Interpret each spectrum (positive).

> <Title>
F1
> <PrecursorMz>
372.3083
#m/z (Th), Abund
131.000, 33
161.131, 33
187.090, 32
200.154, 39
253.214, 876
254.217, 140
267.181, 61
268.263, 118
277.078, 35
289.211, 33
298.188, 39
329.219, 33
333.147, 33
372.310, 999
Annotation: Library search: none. Formula candidates: C21H42NO4+, score 0.21. RT 311 s.

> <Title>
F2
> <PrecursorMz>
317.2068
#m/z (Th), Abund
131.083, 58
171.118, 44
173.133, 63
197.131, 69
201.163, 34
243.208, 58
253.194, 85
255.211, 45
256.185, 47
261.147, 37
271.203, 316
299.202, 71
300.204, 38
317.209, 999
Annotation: Ion formula probably C20H29O3+. This scan alone may not settle the call. RT 310 s.
Ranked candidates for C20H28O3 [M+H]+: 10% 7-oxo-13-epi-pimara-8,15-dien-18-oic acid, C=CC1(C)CCC2=C(C1)C(=O)CC1C(C)(C(=O)O)CCCC21C | 90% none of these
Peaks: 131.083 = C10H11+ | 171.118 = C13H15+ | 173.133 = C13H17+ | 197.131 = C15H17+ | 201.163 = C15H21+ | 243.208 = C18H27+ loss of C2H2O3 | 253.194 = C19H25+ loss of CH2O2 + H2O | 255.211 = C19H27+ loss of CH2O3 | 261.147 = C16H21O3+ loss of C4H8 | 271.203 = C19H27O+ loss of CH2O2 | 299.202 = C20H27O2+ loss of H2O | 317.209 = C20H29O3+ precursor

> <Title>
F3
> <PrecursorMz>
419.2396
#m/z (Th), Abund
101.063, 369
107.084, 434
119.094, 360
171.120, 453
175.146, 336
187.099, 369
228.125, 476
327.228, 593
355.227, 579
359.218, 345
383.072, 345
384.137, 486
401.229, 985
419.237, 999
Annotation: Ion formula probably C24H35O6+. This scan alone may not settle the call. RT 308 s.

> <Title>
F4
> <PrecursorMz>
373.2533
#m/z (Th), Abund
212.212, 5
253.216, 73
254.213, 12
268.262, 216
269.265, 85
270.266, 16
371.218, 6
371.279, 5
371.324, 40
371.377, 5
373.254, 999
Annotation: Ion formula C18H38NaO6+; adduct and structure open. This ion alone may not settle the call. RT 311 s.

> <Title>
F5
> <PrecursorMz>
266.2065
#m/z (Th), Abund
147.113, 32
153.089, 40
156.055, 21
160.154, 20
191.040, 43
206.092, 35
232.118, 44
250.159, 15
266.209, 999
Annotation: Ion formula probably C14H29NNaO2+. This ion alone may not settle the call. RT 320 s.

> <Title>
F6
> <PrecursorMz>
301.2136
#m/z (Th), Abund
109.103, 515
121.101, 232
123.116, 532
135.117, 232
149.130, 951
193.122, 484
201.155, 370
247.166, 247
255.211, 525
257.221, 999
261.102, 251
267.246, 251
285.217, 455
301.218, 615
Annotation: Ion formula probably C20H29O2+. Some main peaks are unassigned, so the spectrum may be mixed. RT 317 s.

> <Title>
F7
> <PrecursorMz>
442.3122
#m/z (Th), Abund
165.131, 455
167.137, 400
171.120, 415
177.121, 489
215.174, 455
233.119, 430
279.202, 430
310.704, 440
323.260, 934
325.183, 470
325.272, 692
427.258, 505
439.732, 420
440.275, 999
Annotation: Ion formula C22H45NNaO6+; adduct and structure open. This ion alone may not settle the call. RT 320 s.

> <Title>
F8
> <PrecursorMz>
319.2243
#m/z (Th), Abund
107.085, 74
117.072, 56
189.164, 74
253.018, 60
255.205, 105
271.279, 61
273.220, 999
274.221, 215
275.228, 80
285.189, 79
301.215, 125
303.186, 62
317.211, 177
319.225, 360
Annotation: Likely formula C20H30O3 ([M+H]+, ion C20H31O3+). RT 320 s.
Ranked candidates for C20H30O3 [M+H]+: 32% Isosteviol, CC12CCC3C(CCC4C(C)(C(=O)O)CCCC34C)(CC1=O)C2 | 68% none of these
Peaks: 107.085 = C8H11+ | 189.164 = C14H21+ | 273.220 = C19H29O+ loss of CH2O2 | 301.215 = C20H29O2+ loss of H2O | 319.225 = C20H31O3+ precursor

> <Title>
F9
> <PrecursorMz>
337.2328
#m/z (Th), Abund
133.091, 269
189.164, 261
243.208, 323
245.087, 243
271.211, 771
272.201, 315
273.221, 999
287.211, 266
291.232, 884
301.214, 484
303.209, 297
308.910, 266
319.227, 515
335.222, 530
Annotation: Ion formula C20H33O4+; adduct and structure open. This scan alone may not settle the call. RT 320 s.

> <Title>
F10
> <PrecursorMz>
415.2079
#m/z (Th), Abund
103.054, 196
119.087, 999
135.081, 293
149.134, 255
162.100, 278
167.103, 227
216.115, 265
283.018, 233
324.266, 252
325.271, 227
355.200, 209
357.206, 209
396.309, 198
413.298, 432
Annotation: Ion formula probably C24H31O6+. This scan alone may not settle the call. Some main peaks are unassigned, so the spectrum may be mixed. RT 321 s.

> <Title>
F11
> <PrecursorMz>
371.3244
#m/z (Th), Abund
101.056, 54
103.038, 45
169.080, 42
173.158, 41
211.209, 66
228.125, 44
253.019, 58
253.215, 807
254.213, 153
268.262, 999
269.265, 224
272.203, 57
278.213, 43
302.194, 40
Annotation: Ion formula probably C21H43N2O3+. This scan alone may not settle the call. RT 315 s.
Peaks: 103.038 = C4H7O3+ | 253.215 = C16H29O2+ | 254.213 = C15H28NO2+ | 268.262 = C17H34NO+

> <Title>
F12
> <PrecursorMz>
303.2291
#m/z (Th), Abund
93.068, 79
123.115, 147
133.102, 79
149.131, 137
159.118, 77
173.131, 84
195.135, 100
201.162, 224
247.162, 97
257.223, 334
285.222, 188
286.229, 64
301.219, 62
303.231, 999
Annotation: Ion formula probably C20H31O2+. RT 318 s.
Ranked candidates for C20H30O2 [M+H]+: 10% (5xi,9xi,13alpha)-Pimara-7,15-dien-18-oic acid, C=CC1(C)CCC2C(=CCC3C(C)(C(=O)O)CCCC23C)C1 | 90% none of these
Peaks: 93.068 = C7H9+ | 123.115 = C9H15+ | 133.102 = C10H13+ | 149.131 = C11H17+ | 159.118 = C12H15+ | 173.131 = C13H17+ | 201.162 = C15H21+ | 285.222 = C20H29O+ loss of H2O | 303.231 = C20H31O2+ precursor

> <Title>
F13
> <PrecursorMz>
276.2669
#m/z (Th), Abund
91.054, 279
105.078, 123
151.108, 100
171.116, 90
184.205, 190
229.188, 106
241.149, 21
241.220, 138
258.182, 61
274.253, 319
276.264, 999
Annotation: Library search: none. Formula candidates: C19H34N+, score 0.40. RT 309 s.

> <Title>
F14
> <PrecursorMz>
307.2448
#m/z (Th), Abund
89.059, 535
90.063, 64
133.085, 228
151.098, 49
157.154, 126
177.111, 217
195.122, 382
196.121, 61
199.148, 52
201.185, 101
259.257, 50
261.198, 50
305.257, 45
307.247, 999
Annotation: Ion formula probably C16H35O5+. This scan alone may not settle the call. RT 310 s.
Ranked candidates for C16H34O5 [M+H]+: 30% CCCCCCCCOCCOCCOCCOCCO | 70% none of these
Peaks: 89.059 = C4H9O2+ | 133.085 = C6H13O3+ | 151.098 = C6H15O4+ | 177.111 = C8H17O4+ | 195.122 = C8H19O5+ | 201.185 = C12H25O2+ | 307.247 = C16H35O5+ precursor

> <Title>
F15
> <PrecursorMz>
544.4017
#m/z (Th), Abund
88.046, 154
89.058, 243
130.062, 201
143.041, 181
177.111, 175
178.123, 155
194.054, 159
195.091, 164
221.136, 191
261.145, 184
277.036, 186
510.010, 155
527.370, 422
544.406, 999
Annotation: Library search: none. Formula: undetermined. Low-mass fragments fit 89.058 C4H9O2+. RT 317 s.

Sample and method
Organism or sample type: Homo sapiens
Mass spectrometer: maXis
Preparation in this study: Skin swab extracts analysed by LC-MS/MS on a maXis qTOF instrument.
Material: skin swab extract
Project: skin swabs
Accession: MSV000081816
